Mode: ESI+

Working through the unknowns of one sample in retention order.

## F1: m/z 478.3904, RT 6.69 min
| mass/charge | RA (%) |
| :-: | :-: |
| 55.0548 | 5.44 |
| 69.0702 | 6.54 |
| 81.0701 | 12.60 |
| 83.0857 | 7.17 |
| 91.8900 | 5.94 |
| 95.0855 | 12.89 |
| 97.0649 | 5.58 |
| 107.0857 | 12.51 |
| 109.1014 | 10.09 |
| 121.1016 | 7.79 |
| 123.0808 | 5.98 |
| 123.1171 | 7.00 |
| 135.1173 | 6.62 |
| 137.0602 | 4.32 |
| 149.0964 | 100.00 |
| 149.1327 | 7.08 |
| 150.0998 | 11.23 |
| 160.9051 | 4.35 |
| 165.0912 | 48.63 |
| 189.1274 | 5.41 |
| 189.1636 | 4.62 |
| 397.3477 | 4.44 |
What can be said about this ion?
Tentatively 13'-carboxy-alpha-tocopherol, Cc1c(C)c2c(c(C)c1O)CCC(C)(CCCC(C)CCCC(C)CCCC(C)C(=O)O)O2 or a related isomer (C29H48O4, [M+NH4]+). (p = 0.50).
Peaks: 55.0548 C4H7+; 69.0702 C5H9+; 81.0701 C6H9+; 83.0857 C6H11+; 95.0855 C7H11+; 97.0649 C6H9O+; 107.0857 C8H11+; 109.1014 C8H13+; 121.1016 C9H13+; 123.0808 C8H11O+; 123.1171 C9H15+; 135.1173 C10H15+; 137.0602 C8H9O2+; 149.0964 C10H13O+; 149.1327 C11H17+; 165.0912 C10H13O2+; 189.1274 C13H17O+; 189.1636 C14H21+; 397.3477 C28H45O+ loss of CH7NO3
Structure candidates for C29H48O4 [M+NH4]+, most likely first: 0.50 13'-carboxy-alpha-tocopherol, Cc1c(C)c2c(c(C)c1O)CCC(C)(CCCC(C)CCCC(C)CCCC(C)C(=O)O)O2; 0.04 CCCC(Oc1c(C)c(C)c2c(c1C)CCC(C)(CCCC(C)CCCC(C)C)O2)C(=O)O; 0.03 Cc1c(O)cc2c(c1C)OC(C)(CCCC(C)C(CCC(C)CCCC(C)C)C(=O)O)CC2; 0.43 not listed

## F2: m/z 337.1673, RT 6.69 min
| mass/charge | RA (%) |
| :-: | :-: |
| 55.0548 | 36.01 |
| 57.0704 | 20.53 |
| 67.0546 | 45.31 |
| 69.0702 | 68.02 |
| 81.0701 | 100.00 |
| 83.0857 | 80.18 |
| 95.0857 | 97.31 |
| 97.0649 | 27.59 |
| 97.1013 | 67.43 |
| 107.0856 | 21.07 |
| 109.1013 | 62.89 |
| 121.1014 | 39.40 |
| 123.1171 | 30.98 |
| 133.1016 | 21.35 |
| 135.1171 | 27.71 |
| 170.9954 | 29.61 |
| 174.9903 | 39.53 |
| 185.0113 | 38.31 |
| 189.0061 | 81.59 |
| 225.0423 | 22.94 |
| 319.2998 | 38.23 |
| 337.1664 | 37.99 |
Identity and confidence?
Reads as metal adduct ion. This scan alone may not settle the call. (p = 0.86)

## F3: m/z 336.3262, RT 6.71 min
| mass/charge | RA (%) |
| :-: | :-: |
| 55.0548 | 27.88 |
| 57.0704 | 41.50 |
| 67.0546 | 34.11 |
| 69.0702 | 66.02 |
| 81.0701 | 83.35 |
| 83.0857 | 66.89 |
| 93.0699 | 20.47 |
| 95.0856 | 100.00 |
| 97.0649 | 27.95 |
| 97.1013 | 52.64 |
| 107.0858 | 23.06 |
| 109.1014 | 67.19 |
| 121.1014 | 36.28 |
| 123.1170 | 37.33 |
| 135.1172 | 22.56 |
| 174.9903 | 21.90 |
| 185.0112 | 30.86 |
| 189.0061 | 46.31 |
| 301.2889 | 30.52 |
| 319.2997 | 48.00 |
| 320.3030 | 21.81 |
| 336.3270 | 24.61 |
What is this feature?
Tentatively the lipid FA 22:2 amide (C22H41NO, [M+H]+). (p = 0.60).
Peaks: 55.0548 C4H7+; 57.0704 C4H9+; 67.0546 C5H7+; 69.0702 C5H9+; 81.0701 C6H9+; 83.0857 C6H11+; 93.0699 C7H9+; 95.0856 C7H11+; 97.0649 C6H9O+; 97.1013 C7H13+; 107.0858 C8H11+; 109.1014 C8H13+; 121.1014 C9H13+; 123.1170 C9H15+; 135.1172 C10H15+; 301.2889 C22H37+ loss of H2O + NH3; 319.2997 C22H39O+ loss of NH3; 336.3270 C22H42NO+ precursor

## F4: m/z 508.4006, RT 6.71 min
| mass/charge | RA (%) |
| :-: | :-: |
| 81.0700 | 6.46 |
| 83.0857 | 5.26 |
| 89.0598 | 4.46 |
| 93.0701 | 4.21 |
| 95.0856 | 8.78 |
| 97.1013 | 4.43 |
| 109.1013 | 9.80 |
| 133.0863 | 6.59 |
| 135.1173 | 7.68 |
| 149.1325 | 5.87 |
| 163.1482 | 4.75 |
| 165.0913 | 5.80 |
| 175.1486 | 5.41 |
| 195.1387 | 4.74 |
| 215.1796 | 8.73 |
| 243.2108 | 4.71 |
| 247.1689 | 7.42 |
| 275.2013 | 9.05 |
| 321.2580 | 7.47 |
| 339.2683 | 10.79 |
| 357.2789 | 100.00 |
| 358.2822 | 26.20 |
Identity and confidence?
Ion C30H54NO5+, likely [M+NH4]+ of C30H50O5; structure open. Much of the strong signal is not assigned to this ion.

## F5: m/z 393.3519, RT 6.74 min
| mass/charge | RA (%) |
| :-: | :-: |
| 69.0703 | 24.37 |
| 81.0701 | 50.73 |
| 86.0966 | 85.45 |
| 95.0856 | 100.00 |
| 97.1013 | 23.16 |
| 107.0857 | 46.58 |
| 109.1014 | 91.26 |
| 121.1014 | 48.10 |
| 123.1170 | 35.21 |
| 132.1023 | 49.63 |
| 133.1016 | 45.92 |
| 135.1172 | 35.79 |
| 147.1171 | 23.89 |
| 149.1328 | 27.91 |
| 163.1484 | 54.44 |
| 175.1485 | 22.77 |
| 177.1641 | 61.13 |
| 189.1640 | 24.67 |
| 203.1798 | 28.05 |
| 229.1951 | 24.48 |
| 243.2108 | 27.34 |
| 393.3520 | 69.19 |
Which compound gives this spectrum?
Low-mass fragments fit 163.1484 C12H19+, 149.1328 C11H17+, 147.1171 C11H15+, 135.1172 C10H15+, 133.1016 C10H13+, 132.1023 C6H14NO2+, 123.1170 C9H15+, 121.1014 C9H13+, 109.1014 C8H13+, 107.0857 C8H11+, 97.1013 C7H13+, 95.0856 C7H11+, 86.0966 C5H12N+, 81.0701 C6H9+, 69.0703 C5H9+.

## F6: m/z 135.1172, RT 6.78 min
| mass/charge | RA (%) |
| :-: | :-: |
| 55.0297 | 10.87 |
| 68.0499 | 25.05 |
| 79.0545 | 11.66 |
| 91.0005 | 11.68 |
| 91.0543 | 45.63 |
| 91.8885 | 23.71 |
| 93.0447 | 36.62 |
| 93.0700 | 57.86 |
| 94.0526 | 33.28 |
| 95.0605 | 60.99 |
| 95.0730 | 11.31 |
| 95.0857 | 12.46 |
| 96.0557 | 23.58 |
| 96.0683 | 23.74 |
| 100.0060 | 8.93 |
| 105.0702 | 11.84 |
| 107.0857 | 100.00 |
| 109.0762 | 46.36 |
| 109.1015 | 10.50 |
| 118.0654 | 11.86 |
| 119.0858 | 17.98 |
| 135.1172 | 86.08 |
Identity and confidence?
Ion formula C10H15+; adduct and structure open.

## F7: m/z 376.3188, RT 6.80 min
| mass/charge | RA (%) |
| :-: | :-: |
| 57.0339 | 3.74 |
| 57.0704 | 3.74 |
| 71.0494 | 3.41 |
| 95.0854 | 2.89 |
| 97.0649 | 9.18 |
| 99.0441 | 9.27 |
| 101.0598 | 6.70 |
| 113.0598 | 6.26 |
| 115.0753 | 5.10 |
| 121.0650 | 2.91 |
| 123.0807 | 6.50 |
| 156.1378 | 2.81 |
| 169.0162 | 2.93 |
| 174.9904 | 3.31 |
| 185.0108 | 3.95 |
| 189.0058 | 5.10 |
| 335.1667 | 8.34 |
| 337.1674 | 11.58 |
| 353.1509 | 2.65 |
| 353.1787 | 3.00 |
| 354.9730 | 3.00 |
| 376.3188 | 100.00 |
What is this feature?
Ion formula C22H43NNaO2+; adduct and structure open. This ion alone may not settle the call. (p = 0.97).
Peaks: 57.0339 C3H5O+; 57.0704 C4H9+; 71.0494 C4H7O+; 95.0854 C7H11+; 97.0649 C6H9O+; 99.0441 C5H7O2+; 101.0598 C5H9O2+; 113.0598 C6H9O2+; 115.0753 C6H11O2+; 121.0650 C8H9O+; 123.0807 C8H11O+; 156.1378 C9H18NO+; 376.3188 C22H43NNaO2+ precursor

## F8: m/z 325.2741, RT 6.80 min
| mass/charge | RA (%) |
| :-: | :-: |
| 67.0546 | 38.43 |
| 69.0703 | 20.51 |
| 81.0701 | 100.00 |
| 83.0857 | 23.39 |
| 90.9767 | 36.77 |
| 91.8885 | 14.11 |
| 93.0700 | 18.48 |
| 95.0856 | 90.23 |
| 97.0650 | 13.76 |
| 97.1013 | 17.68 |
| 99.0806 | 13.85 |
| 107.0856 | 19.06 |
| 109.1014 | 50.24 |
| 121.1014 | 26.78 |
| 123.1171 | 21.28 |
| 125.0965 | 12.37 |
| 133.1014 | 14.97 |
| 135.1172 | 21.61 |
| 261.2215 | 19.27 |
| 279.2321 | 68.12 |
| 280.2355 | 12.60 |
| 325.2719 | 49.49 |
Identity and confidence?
Ion C20H37O3+, likely [M+H]+ of C20H36O3; structure open. Likely class: Fatty Acyls. (p = 0.83).
Peaks: 67.0546 C5H7+; 69.0703 C5H9+; 81.0701 C6H9+; 83.0857 C6H11+; 93.0700 C7H9+; 95.0856 C7H11+; 97.0650 C6H9O+; 97.1013 C7H13+; 99.0806 C6H11O+; 107.0856 C8H11+; 109.1014 C8H13+; 121.1014 C9H13+; 123.1171 C9H15+; 125.0965 C8H13O+; 133.1014 C10H13+; 135.1172 C10H15+; 261.2215 C18H29O+ loss of C2H8O2; 279.2321 C18H31O2+ loss of C2H6O; 325.2719 C20H37O3+ precursor
